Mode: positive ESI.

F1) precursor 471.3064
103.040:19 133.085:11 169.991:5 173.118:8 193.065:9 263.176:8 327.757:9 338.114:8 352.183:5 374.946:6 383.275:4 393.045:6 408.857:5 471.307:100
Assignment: Fragments with one fitting formula: 173.118 C9H17O3+, 103.040 C4H7O3+. It comes off at 126 s.

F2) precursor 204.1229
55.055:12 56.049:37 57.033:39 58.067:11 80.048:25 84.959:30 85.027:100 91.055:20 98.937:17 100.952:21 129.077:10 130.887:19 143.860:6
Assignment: The ion is C9H18NO4+. It comes off at 127 s.

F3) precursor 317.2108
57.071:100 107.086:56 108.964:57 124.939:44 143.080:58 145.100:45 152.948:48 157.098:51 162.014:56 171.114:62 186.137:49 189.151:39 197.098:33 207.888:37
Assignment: The ion is C20H29O3+. Some main peaks are unassigned, so the spectrum may be mixed. It comes off at 127 s.

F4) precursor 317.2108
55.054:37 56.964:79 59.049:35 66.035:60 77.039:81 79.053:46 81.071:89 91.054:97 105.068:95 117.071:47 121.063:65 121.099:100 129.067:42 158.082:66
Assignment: C20H29O3+; most likely C20H28O3 as [M+H]+. No structure assigned. Some main peaks are unassigned, so the spectrum may be mixed. It comes off at 127 s.

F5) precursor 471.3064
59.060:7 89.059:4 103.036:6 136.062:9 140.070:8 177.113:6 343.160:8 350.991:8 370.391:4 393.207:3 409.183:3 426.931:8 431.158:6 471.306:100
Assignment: Fragments with one fitting formula: 89.059 C4H9O2+, 59.060 C2H7N2+. Commonly read as 89.059 (polyethylene glycol unit), though other structures fit. It comes off at 128 s.

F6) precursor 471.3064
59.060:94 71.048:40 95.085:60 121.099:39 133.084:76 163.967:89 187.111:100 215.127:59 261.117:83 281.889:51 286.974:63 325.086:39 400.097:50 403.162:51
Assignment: Fragments with one fitting formula: 95.085 C7H11+, 59.060 C2H7N2+. It comes off at 128 s.

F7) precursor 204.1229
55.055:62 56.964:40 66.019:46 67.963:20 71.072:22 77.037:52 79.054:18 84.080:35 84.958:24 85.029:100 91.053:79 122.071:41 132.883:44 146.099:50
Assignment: The ion is C9H18NO4+. It comes off at 128 s.

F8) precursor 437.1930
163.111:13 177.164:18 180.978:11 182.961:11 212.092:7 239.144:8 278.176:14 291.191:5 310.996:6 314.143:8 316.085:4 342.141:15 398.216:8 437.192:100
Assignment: Tentative composition C24H30NaO6+. A better scan would help confirm this. It comes off at 128 s.

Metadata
Sample origin: Tunicata
MS platform: 6545 Q-TOF LC/MS
Study design: Tunicates (mainly Didemnum and Lissoclinum) were collected in 2018 and extracted for LC-MS/MS natural product profiling. The runs are specimen extracts, fractions and blanks.
Preparation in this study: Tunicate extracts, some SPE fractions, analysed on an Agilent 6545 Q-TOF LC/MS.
This injection: method: Agilent 6545 Q-TOF LC/MS; material: tunicate
Data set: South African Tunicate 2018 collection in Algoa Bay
